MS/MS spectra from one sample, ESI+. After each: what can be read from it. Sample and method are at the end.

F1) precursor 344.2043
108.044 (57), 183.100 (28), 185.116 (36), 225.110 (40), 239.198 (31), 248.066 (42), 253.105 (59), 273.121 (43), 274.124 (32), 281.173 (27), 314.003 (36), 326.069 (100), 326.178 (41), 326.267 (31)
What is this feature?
Best ion formula, uncertain: C17H30NO6+. A better scan would help confirm this. Elutes at 9.1 min.

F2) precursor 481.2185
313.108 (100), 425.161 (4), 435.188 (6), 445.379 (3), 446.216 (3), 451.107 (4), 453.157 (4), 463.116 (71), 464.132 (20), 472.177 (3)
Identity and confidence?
Ion C28H33O7+, likely [M+H]+ of C28H32O7; structure open. Likely class: Benzene and substituted derivatives. A better scan would help confirm this. (p = 0.87). Elutes at 9.1 min.
Structure candidates for C28H32O7 [M+H]+, most likely first: CC(C)(c1ccc(OCC(O)CO)cc1)c1ccc(OCC(O)COc2ccc(C=O)cc2)cc1 (in silico) 16% | something else 84%
Assigned peaks: 313.108 C18H17O5+

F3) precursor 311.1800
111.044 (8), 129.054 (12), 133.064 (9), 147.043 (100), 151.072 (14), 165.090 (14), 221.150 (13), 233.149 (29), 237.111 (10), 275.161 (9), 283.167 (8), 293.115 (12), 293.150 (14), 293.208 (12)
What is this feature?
Best ion formula, uncertain: C17H27O5+. A better scan would help confirm this. (p = 0.64). Elutes at 9.1 min.
Assigned peaks: 111.044 C6H7O2+ | 129.054 C6H9O3+ | 133.064 C9H9O+ | 147.043 C9H7O2+ | 165.090 C10H13O2+ | 237.111 C13H17O4+ (C4H10O lost) | 275.161 C17H23O3+ (2 H2O lost)

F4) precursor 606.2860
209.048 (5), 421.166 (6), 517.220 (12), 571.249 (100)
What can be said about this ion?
Best ion formula, uncertain: C31H44NO11+. (p = 0.53). Elutes at 9.2 min.
Assigned peaks: 421.166 C18H29O11+ | 517.220 C31H33O7+ (H11NO4 lost) | 571.249 C31H39O10+ (H2O + NH3 lost)

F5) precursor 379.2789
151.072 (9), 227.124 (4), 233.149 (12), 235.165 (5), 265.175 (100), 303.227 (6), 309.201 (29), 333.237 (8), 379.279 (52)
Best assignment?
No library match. Candidate ion formulas, none certain: C18H39N2O6+, score 0.60. If C18H39N2O6+: fragment formulas: 333.237 C16H33N2O5+, 309.201 C13H29N2O6+, 303.227 C15H31N2O4+, 265.175 C11H25N2O5+, 235.165 C10H23N2O4+, 233.149 C10H21N2O4+, 227.124 C7H19N2O6+, 151.072 C4H11N2O4+. Elutes at 9.3 min.

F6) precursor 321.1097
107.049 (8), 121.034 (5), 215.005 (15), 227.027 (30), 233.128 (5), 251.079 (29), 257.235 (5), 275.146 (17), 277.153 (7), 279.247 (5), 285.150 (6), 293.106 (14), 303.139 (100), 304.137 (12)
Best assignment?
Best ion formula, uncertain: C20H17O4+. A better scan would help confirm this. Some main peaks are unassigned, so the spectrum may be mixed. Elutes at 9.4 min.

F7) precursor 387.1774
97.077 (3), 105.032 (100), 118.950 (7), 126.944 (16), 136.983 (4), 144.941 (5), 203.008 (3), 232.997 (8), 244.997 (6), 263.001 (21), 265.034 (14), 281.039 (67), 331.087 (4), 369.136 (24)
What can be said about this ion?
Best ion formula, uncertain: C22H27O6+. A better scan would help confirm this. Some main peaks are unassigned, so the spectrum may be mixed. Elutes at 9.5 min.

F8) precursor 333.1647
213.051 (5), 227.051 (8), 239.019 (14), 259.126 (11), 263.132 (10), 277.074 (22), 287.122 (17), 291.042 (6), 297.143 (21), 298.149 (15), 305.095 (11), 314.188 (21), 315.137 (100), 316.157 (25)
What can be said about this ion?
Best ion formula, uncertain: C17H26NaO5+. A better scan would help confirm this. Some main peaks are unassigned, so the spectrum may be mixed. Elutes at 9.5 min.

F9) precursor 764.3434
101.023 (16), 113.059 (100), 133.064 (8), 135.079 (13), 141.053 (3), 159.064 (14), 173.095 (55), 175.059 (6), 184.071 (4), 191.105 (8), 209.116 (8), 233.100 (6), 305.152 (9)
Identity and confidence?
Ion C38H54NO15+, likely [M+NH4]+ of C38H50O15; structure open. (p = 0.72). Elutes at 9.5 min.
Assigned peaks: 101.023 C4H5O3+ | 113.059 C6H9O2+ | 133.064 C9H9O+ | 135.079 C9H11O+ | 159.064 C7H11O4+ | 173.095 C12H13O+ | 175.059 C7H11O5+ | 191.105 C12H15O2+ | 209.116 C12H17O3+ | 233.100 C10H17O6+ | 305.152 C21H21O2+

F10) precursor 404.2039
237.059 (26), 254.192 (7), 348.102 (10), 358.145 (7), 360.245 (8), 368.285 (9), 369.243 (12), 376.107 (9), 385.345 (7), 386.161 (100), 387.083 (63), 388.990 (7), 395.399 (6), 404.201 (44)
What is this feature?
Best ion formula, uncertain: C22H30NO6+. A better scan would help confirm this. Some main peaks are unassigned, so the spectrum may be mixed. Elutes at 9.6 min.

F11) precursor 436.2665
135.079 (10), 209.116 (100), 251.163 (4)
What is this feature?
Likely CC(C)OCC(O)COc1ccc(C(C)(C)c2ccc(OCC(O)CO)cc2)cc1 (C24H34O6, [M+NH4]+). Likely class: Benzene and substituted derivatives. (p = 0.78). Elutes at 9.6 min.
Structure candidates for C24H34O6 [M+NH4]+, most likely first: CC(C)OCC(O)COc1ccc(C(C)(C)c2ccc(OCC(O)CO)cc2)cc1 78% | something else 22%
Assigned peaks: 135.079 C9H11O+ | 209.116 C12H17O3+ | 251.163 C15H23O3+ (piece *C(C)(C)c1ccc(OCC(O)COC(C)C)cc1)

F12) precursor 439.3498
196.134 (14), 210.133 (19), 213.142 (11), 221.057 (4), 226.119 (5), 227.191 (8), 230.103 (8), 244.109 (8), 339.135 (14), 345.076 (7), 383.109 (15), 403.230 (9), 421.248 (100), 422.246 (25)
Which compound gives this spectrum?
Composition C25H47N2O4+; not identified further. A better scan would help confirm this. Some main peaks are unassigned, so the spectrum may be mixed. Elutes at 9.7 min.

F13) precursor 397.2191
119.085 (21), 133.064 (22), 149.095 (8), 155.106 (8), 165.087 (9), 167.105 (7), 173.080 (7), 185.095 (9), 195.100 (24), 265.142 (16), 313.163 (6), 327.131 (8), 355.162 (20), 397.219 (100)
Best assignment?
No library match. Candidate ion formulas, none certain: C21H33O7+, score 0.28. Elutes at 9.7 min.

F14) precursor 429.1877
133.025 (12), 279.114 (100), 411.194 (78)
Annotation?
Best ion formula, uncertain: C24H29O7+. A better scan would help confirm this. (p = 0.75). Elutes at 9.7 min.
Assigned peaks: 279.114 C22H15+

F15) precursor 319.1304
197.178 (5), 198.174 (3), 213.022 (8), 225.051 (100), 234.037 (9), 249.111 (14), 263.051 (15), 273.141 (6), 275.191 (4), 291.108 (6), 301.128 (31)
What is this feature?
Best ion formula, uncertain: C21H19O3+. A better scan would help confirm this. Some main peaks are unassigned, so the spectrum may be mixed. Elutes at 9.8 min.

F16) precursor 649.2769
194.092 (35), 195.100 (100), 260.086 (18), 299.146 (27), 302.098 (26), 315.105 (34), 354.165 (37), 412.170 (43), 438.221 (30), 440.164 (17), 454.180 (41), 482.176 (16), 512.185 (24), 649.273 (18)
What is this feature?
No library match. Candidate ion formulas, none certain: C40H41O8+, score 0.12. Elutes at 9.8 min.

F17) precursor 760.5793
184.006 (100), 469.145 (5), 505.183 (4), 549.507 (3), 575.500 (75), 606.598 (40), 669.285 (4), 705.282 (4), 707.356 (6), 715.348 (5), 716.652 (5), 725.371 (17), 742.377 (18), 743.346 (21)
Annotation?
Best ion formula, uncertain: C42H83NO8P+. Likely class: Glycerophospholipids. (p = 0.69). Elutes at 9.8 min.
Assigned peaks: 575.500 C37H67O4+

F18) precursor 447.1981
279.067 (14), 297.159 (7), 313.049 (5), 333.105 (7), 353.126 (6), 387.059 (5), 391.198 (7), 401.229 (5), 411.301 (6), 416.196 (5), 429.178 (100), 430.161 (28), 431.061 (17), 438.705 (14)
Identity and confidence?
Best ion formula, uncertain: C24H31O8+. A better scan would help confirm this. Some main peaks are unassigned, so the spectrum may be mixed. Elutes at 9.9 min.

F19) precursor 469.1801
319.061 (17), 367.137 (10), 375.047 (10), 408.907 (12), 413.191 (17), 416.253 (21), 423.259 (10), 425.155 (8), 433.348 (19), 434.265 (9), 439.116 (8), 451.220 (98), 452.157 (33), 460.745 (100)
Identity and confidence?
Best ion formula, uncertain: C24H30NaO8+. A better scan would help confirm this. Elutes at 9.9 min.

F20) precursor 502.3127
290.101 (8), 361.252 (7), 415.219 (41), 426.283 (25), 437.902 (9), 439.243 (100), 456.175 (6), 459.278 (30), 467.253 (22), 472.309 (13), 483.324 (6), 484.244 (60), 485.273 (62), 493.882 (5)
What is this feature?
Composition C29H44NO6+; not identified further. A better scan would help confirm this. Elutes at 9.9 min.

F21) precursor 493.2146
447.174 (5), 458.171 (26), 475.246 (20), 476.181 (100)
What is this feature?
Best ion formula, uncertain: C24H33N2O9+. A better scan would help confirm this. Elutes at 9.9 min.

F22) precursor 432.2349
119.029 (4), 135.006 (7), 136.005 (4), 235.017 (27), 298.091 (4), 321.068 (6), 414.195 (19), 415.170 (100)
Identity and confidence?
Best ion formula, uncertain: C24H34NO6+. A better scan would help confirm this. Some main peaks are unassigned, so the spectrum may be mixed. Elutes at 10.0 min.

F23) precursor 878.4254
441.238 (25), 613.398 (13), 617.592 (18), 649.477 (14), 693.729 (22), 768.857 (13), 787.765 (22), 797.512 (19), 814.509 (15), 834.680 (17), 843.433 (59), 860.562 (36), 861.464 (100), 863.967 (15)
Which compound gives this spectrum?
Best ion formula, uncertain: C48H64NO14+. This ion alone may not settle the call. Some main peaks are unassigned, so the spectrum may be mixed. Elutes at 10.1 min.

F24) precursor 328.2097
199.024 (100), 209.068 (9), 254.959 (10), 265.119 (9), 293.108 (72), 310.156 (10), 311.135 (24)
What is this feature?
Composition C17H30NO5+; not identified further. A better scan would help confirm this. Some main peaks are unassigned, so the spectrum may be mixed. Elutes at 10.2 min.

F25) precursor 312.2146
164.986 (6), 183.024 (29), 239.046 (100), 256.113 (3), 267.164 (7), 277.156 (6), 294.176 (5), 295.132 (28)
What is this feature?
Best ion formula, uncertain: C17H30NO4+. Some main peaks are unassigned, so the spectrum may be mixed. Elutes at 10.3 min.

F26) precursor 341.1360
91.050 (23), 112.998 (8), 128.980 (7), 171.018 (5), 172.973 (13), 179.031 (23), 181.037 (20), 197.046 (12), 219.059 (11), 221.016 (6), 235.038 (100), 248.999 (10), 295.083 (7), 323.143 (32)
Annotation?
Composition C20H21O5+; not identified further. A better scan would help confirm this. Some main peaks are unassigned, so the spectrum may be mixed. Elutes at 10.3 min.

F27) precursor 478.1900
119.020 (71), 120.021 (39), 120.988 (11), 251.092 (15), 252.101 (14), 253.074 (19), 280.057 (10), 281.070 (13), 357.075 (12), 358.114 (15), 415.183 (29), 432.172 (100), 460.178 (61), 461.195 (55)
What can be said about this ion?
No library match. Candidate ion formulas, none certain: C24H29N3NaO6+, score 0.08. Neutral losses: H2O to 460.178. Elutes at 10.3 min.

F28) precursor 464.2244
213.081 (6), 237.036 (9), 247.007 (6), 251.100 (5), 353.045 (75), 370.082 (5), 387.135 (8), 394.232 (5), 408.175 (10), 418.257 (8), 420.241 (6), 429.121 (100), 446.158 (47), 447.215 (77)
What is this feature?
Best ion formula, uncertain: C24H34NO8+. This ion alone may not settle the call. Some main peaks are unassigned, so the spectrum may be mixed. Elutes at 10.3 min.

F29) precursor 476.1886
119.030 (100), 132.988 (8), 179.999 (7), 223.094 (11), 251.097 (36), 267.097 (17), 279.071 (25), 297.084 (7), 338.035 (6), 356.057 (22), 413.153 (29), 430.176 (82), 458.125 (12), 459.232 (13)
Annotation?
Best ion formula, uncertain: C24H30NO9+. A better scan would help confirm this. Some main peaks are unassigned, so the spectrum may be mixed. Elutes at 10.4 min.

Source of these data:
Organism: Homo sapiens
Acquired on: LTQ Orbitrap Velos
Preparation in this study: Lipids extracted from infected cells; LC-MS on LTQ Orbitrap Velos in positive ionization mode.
Treatment: icSARS-CoV delta ORF6 mutant infection
Method: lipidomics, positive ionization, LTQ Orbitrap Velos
Material: cells
Dose: MOI 5
Time: 72 h post-infection
Strain: 2B4
Project: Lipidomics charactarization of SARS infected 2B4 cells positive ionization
Tags: proteomics
